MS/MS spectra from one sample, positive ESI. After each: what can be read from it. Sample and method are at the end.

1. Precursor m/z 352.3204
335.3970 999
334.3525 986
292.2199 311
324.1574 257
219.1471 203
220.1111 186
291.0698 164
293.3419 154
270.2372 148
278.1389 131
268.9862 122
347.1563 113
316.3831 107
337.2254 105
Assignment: The ion is C20H43NNaO2+. Another ion of the same compound would help confirm this. Some main peaks are unassigned, so the spectrum may be mixed. Elutes at 29.4 min.

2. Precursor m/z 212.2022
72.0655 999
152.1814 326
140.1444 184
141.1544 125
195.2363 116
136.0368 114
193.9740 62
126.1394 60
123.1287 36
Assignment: Ion formula probably C13H26NO+. Some main peaks are unassigned, so the spectrum may be mixed. Elutes at 29.2 min.

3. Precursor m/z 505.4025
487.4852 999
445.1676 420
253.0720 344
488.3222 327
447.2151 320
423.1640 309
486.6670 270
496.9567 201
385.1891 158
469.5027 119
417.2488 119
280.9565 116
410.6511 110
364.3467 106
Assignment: Ion formula probably C30H53N2O4+. This scan alone may not settle the call. Some main peaks are unassigned, so the spectrum may be mixed. Elutes at 29.4 min.

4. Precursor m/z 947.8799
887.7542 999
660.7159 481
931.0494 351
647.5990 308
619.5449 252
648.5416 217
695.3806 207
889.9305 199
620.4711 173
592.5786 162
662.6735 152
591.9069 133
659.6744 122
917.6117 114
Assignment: Ion formula probably C59H115N2O6+. Another ion of the same compound would help confirm this. Elutes at 29.2 min.

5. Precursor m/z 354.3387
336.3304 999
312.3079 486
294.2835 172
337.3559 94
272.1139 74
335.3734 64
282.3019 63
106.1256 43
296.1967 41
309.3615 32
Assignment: Ion formula probably C22H44NO2+. This scan alone may not settle the call. Elutes at 29.3 min.

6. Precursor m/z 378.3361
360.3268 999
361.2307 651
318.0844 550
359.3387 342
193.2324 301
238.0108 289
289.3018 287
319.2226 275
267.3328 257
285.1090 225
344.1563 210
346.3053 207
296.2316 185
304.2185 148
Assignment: Ion formula probably C22H45NNaO2+. Another ion of the same compound would help confirm this. Some main peaks are unassigned, so the spectrum may be mixed. Elutes at 29.3 min.

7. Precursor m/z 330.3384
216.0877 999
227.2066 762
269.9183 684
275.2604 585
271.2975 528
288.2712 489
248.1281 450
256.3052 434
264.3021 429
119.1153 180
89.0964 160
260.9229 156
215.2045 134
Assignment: Ion formula probably C20H44NO2+. Some main peaks are unassigned, so the spectrum may be mixed. Elutes at 29.6 min.

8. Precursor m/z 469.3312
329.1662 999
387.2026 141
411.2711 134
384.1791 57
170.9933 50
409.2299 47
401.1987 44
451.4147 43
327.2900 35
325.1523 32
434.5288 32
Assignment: Ion formula probably C28H46NaO4+. This scan alone may not settle the call. Some main peaks are unassigned, so the spectrum may be mixed. Elutes at 29.8 min.

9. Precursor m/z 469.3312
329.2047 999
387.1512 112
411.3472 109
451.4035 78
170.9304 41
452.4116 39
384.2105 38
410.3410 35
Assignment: Ion formula probably C28H46NaO4+. Some main peaks are unassigned, so the spectrum may be mixed. Elutes at 29.3 min.

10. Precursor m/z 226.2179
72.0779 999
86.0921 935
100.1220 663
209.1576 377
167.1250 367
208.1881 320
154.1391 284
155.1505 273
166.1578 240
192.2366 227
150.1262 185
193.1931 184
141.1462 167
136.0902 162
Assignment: Ion formula probably C14H28NO+. This scan alone may not settle the call. Some main peaks are unassigned, so the spectrum may be mixed. Elutes at 29.9 min.

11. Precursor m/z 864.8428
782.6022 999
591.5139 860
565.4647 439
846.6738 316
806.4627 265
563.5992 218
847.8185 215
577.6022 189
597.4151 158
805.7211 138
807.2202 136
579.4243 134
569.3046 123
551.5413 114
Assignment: Ion formula probably C55H110NO5+. Some main peaks are unassigned, so the spectrum may be mixed. Elutes at 29.5 min.

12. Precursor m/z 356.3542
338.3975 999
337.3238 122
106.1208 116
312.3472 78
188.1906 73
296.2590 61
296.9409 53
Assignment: The ion is C22H46NO2+. Some main peaks are unassigned, so the spectrum may be mixed. Elutes at 29.3 min.

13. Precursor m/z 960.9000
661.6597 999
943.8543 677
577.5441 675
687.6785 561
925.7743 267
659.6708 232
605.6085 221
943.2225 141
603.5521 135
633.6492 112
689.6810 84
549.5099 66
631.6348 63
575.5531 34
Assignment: The ion is C61H118NO6+. This scan alone may not settle the call. Elutes at 29.6 min.

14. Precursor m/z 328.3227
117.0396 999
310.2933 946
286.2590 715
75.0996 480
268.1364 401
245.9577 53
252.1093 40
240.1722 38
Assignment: Ion formula probably C20H42NO2+. Some main peaks are unassigned, so the spectrum may be mixed. Elutes at 29.4 min.

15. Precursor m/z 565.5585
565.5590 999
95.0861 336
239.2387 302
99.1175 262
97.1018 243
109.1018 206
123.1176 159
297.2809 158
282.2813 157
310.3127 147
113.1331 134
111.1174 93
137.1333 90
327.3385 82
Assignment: Tentative formulas, best first: C37H73O3+ (71% of fragment height). Top candidate: [M+H]+ of C37H72O3. Under C37H73O3+: fragment formulas: 297.2809 C19H37O2+, 239.2387 C16H31O+, 137.1333 C10H17+, 123.1176 C9H15+, 113.1331 C8H17+, 111.1174 C8H15+, 109.1018 C8H13+, 99.1175 C7H15+, 97.1018 C7H13+, 95.0861 C7H11+. Elutes at 29.5 min.

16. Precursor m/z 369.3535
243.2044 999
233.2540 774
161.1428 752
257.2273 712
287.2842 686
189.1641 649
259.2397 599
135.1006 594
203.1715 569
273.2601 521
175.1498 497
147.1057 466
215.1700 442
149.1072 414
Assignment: The ion is C27H45+. This scan alone may not settle the call. Some main peaks are unassigned, so the spectrum may be mixed. Elutes at 29.8 min.

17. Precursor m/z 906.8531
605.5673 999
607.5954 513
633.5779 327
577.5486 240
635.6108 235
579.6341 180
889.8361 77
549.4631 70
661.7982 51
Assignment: The ion is C57H112NO6+. Elutes at 29.3 min.

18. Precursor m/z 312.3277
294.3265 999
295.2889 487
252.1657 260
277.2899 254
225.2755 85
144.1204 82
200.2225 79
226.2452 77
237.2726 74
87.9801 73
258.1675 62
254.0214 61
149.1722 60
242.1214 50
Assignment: Ion formula probably C20H42NO+. Some main peaks are unassigned, so the spectrum may be mixed. Elutes at 29.4 min.

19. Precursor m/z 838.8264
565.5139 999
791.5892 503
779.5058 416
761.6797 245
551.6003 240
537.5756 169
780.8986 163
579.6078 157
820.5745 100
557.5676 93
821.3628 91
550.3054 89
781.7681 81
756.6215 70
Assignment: Ion formula probably C53H108NO5+. Elutes at 29.5 min.

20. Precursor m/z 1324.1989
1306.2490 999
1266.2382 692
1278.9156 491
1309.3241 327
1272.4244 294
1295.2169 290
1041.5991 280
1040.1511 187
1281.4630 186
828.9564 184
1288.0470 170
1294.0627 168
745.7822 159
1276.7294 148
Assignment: The ion is C90H156NaO4+. Another ion of the same compound would help confirm this. Elutes at 29.2 min.

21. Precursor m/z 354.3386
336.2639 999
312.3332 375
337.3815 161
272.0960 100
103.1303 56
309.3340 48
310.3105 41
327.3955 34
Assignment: Ion formula probably C22H44NO2+. Some main peaks are unassigned, so the spectrum may be mixed. Elutes at 29.8 min.

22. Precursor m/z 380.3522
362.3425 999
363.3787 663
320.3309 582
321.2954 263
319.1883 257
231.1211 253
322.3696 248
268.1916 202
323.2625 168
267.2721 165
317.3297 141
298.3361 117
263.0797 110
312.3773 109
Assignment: Ion formula probably C22H47NNaO2+. Another ion of the same compound would help confirm this. Some main peaks are unassigned, so the spectrum may be mixed. Elutes at 29.9 min.

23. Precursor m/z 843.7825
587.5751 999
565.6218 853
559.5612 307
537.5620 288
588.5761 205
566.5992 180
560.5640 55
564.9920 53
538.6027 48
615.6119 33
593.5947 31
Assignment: Ion formula probably C53H104NaO5+. Another ion of the same compound would help confirm this. Elutes at 29.5 min.

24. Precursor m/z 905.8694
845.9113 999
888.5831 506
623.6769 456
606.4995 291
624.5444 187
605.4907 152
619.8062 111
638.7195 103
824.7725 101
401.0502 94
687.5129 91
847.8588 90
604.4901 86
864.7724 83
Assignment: Ion formula probably C57H113N2O5+. Another ion of the same compound would help confirm this. Elutes at 29.5 min.

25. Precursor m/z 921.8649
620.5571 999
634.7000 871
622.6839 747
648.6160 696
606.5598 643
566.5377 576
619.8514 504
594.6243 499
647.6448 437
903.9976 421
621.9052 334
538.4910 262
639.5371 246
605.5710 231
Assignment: Ion formula probably C57H113N2O6+. Another ion of the same compound would help confirm this. Elutes at 29.2 min.

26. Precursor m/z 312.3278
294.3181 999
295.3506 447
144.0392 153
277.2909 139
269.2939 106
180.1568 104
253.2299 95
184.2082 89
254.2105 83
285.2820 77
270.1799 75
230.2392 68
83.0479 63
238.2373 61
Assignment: Ion C20H42NO+, likely [M+H]+ of C20H41NO; structure open. Elutes at 29.8 min.
Assigned peaks: 277.2909 C20H37+ (H2O + NH3 lost) | 294.3181 C20H40N+ (H2O lost)

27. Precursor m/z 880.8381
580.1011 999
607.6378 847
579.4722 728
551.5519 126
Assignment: Ion formula probably C55H110NO6+. Some main peaks are unassigned, so the spectrum may be mixed. Elutes at 29.2 min.

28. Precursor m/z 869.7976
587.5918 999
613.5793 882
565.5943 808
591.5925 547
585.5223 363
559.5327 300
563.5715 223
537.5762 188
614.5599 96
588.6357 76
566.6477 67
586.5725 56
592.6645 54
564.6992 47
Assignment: Ion formula probably C55H106NaO5+. Another ion of the same compound would help confirm this. Elutes at 29.4 min.

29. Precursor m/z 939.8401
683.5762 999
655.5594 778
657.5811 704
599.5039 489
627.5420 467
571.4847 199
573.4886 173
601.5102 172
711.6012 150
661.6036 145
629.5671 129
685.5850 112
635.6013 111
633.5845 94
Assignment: Ion formula probably C59H112NaO6+. This scan alone may not settle the call. Elutes at 29.6 min.

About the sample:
Organism or sample type: Homo sapiens
Instrument: LTQ Orbitrap Velos
Preparation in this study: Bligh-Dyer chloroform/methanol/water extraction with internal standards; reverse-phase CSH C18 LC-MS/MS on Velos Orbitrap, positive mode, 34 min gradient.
Strain: HEK293T
Treatment: empty vector control (PLVX)
Material: cells
Time: 48 h
Data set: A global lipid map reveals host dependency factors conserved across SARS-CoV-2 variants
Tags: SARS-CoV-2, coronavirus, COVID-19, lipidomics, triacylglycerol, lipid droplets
